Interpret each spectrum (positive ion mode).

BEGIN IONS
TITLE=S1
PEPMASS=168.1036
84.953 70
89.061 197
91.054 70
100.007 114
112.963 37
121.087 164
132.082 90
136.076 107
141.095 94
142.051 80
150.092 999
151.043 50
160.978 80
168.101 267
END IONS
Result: Ion C9H14NO2+, likely [M+H]+ of C9H13NO2; structure open. It comes off at 0.4 min.
Annotated peaks: 168.101 = precursor | 150.092 = C9H12NO+ (loss of H2O) | 136.076 = C8H10NO+ (loss of CH4O) | 132.082 = C9H10N+ (loss of 2 H2O) | 91.054 = C7H7+ (loss of C2H7NO2)

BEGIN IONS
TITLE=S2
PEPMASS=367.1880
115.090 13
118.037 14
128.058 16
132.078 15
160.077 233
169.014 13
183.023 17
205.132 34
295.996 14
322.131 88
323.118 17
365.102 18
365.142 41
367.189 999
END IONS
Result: Composition C18H27N2O6+; not identified further. A better scan would help confirm this. It comes off at 0.8 min.

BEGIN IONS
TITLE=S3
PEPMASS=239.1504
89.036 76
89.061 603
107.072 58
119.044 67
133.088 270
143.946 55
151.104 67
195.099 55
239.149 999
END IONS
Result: Likely pentaethylene glycol, OCCOCCOCCOCCOCCO (C10H22O6, [M+H]+). A better scan would help confirm this. It comes off at 1.3 min.
Candidates for C10H22O6 [M+H]+, with the chance of each: pentaethylene glycol, OCCOCCOCCOCCOCCO (0.86) | not listed (0.14)
Annotated peaks: 239.149 = precursor | 89.061 = C4H9O2+ (*CCOCCO)

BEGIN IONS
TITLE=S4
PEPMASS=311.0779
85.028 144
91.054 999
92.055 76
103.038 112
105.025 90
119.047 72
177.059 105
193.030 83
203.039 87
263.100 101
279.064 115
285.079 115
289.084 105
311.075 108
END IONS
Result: No confident formula. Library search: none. It comes off at 1.6 min.

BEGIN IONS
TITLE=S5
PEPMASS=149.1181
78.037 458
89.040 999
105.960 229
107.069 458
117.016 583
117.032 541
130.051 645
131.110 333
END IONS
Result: Composition C7H17O3+; not identified further. A better scan would help confirm this. It comes off at 1.6 min.

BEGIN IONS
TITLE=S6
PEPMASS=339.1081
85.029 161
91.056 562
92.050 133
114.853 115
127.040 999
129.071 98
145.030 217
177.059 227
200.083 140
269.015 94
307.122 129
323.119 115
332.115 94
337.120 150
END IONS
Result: No confident formula. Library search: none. It comes off at 2.2 min.

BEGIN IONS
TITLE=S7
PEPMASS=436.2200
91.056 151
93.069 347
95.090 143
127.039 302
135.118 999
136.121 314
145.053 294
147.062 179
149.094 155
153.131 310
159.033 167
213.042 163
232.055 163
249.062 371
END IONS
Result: Ion formula probably C19H34NO10+. It comes off at 2.6 min.
Annotated peaks: 135.118 = C10H15+ | 127.039 = C6H7O3+ | 93.069 = C7H9+

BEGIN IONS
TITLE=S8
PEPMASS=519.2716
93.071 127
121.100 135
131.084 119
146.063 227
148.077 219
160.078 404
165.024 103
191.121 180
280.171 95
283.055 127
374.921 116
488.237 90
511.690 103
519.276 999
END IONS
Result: No confident formula. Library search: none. It comes off at 2.6 min.

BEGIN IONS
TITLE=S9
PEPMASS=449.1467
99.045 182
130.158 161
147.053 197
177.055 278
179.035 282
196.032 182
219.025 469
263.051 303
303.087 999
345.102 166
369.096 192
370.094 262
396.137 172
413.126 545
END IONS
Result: Mass differences fit 2 H2O to 413.126, C6H10O4 to 303.087. No confident formula. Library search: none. It comes off at 2.8 min.

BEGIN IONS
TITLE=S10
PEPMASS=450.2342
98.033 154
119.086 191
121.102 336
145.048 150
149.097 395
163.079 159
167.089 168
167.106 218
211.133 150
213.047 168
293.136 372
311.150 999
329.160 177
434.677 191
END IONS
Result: No confident formula. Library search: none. It comes off at 3.1 min.

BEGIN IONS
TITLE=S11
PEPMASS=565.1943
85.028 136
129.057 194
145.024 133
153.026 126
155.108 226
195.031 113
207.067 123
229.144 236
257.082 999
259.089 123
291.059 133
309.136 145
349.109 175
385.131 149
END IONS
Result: Mass differences fit C6H12O6 to 385.131. No confident formula. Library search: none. It comes off at 3.4 min.

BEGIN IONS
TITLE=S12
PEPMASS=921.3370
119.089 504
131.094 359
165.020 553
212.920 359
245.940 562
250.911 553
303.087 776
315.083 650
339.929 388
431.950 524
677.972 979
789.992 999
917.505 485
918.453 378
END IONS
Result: Ion formula probably C44H57O21+. Another ion of the same compound would help confirm this. Some main peaks are unassigned, so the spectrum may be mixed. It comes off at 3.5 min.

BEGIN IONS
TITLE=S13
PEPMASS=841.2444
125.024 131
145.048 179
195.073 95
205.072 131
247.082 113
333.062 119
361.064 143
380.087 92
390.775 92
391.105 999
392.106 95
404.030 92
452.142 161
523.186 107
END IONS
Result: No confident formula. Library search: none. It comes off at 4.1 min.

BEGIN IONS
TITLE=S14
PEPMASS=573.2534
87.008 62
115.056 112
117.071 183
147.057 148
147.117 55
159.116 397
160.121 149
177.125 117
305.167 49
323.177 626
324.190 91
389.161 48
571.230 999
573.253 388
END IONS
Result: No confident formula. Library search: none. It comes off at 4.6 min.

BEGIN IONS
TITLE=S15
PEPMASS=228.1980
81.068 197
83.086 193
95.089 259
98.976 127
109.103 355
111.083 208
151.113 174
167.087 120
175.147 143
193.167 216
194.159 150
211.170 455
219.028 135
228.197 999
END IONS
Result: Ion formula probably C13H26NO2+. Some main peaks are unassigned, so the spectrum may be mixed. It comes off at 4.8 min.

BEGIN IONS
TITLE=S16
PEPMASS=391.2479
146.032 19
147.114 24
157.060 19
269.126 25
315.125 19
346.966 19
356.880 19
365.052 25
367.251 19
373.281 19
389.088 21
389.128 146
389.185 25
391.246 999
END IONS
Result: No confident formula. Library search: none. It comes off at 6.3 min.

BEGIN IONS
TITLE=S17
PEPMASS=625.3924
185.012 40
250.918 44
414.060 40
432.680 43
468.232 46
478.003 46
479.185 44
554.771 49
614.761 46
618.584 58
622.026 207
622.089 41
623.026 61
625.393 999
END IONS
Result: Ion formula probably C34H57O10+. The call may need more than this one scan. It comes off at 7.6 min.

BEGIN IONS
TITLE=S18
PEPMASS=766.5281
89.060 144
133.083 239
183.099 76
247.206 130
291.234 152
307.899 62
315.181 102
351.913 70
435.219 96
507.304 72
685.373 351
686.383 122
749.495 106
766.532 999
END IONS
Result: Ion formula probably C39H76NO13+. A better scan would help confirm this. It comes off at 8.1 min.

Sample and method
Source: Citrus sinensis
MS platform: maXis 4G
Preparation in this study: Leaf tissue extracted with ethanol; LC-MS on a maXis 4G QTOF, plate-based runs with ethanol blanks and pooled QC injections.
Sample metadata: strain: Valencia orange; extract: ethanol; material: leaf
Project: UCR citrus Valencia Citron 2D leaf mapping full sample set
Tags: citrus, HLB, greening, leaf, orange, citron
